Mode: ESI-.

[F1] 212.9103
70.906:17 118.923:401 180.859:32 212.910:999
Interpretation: Likely inorganic or metal-containing ion. RT = 16.2 min CE 21.5.

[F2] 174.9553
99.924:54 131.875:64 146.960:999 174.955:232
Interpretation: Likely inorganic or metal-containing ion. This scan alone may not settle the call. RT = 16.3 min CE 21.5.

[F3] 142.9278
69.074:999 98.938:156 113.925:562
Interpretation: Likely inorganic or metal-containing ion. RT = 16.3 min CE 21.5.

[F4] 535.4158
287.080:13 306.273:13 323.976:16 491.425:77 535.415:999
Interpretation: Composition C36H55O3-; not identified further. This scan alone may not settle the call. RT = 16.3 min CE 21.5.
Fragment ions: 535.415 precursor; 491.425 C35H55O- loss of CO2

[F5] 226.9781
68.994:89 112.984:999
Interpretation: Likely inorganic or metal-containing ion. This scan alone may not settle the call. RT = 16.3 min CE 21.5.

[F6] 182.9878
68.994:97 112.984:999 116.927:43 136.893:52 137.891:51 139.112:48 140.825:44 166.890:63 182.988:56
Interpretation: Likely inorganic or metal-containing ion. RT = 16.3 min CE 21.5.

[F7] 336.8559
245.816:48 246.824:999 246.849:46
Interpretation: Likely inorganic or metal-containing ion. This scan alone may not settle the call. RT = 16.3 min CE 21.5.

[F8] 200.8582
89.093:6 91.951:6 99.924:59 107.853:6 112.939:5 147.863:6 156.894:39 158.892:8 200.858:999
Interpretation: Likely inorganic or metal-containing ion. RT = 16.3 min CE 21.5.

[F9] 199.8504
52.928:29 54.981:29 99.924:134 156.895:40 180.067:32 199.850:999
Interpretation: Likely inorganic or metal-containing ion. RT = 16.3 min CE 21.5.

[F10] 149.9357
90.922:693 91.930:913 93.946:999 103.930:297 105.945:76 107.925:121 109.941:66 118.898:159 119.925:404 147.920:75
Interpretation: Likely inorganic or metal-containing ion. RT = 16.3 min CE 21.5.

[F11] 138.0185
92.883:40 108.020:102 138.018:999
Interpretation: Likely inorganic or metal-containing ion. This scan alone may not settle the call. RT = 16.3 min CE 21.5.

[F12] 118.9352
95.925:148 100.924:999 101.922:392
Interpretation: Likely inorganic or metal-containing ion. This scan alone may not settle the call. The spectrum may be mixed. RT = 16.3 min CE 21.5.

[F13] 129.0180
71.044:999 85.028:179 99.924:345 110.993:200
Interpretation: Likely inorganic or metal-containing ion. This scan alone may not settle the call. The spectrum may be mixed. RT = 16.4 min CE 21.5.

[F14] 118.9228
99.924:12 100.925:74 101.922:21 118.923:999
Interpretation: Likely inorganic or metal-containing ion. RT = 16.4 min CE 21.5.

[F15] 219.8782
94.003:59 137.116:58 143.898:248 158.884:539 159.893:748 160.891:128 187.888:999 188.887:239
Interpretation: Likely inorganic or metal-containing ion. RT = 16.4 min CE 21.5.

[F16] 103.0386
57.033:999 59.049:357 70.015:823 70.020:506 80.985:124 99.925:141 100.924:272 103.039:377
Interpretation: Losses from the precursor: CO2 to 59.049, CH2O2 to 57.033. RT = 16.4 min CE 21.5.

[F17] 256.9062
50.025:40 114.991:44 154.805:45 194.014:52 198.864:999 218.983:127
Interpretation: Likely inorganic or metal-containing ion. RT = 16.4 min CE 21.5.

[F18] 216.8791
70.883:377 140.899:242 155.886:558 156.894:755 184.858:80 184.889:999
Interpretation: Likely inorganic or metal-containing ion. RT = 16.4 min CE 21.5.

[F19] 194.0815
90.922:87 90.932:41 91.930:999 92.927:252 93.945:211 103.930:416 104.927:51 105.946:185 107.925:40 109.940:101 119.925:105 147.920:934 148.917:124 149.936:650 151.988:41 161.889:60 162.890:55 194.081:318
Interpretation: Likely inorganic or metal-containing ion. The spectrum may be mixed. RT = 16.4 min CE 21.5.

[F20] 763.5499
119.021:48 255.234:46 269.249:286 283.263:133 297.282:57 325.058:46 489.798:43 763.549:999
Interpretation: Ion C41H80O10P-, likely [M-H]- of C41H81O10P; structure open. Class: Glycerophospholipids. RT = 16.4 min CE 21.5.
Fragment ions: 763.549 precursor; 283.263 C18H35O2-; 269.249 C17H33O2-

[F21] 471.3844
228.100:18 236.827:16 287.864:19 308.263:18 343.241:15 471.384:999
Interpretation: Best ion formula, uncertain: C31H51O3-. RT = 16.4 min CE 21.5.

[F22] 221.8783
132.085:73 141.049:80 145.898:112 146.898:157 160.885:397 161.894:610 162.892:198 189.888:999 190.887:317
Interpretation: Likely inorganic or metal-containing ion. RT = 16.4 min CE 21.5.

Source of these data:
Source: Solanum lycopersicum
MS platform: Thermo Q Exactive Plus Orbitrap
Method: C30 reversed phase, negative mode
Extract: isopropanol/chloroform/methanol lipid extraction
Material: roots
Treatment: hypoxia (48 h waterlogging)
Strain: Moneymaker
Study: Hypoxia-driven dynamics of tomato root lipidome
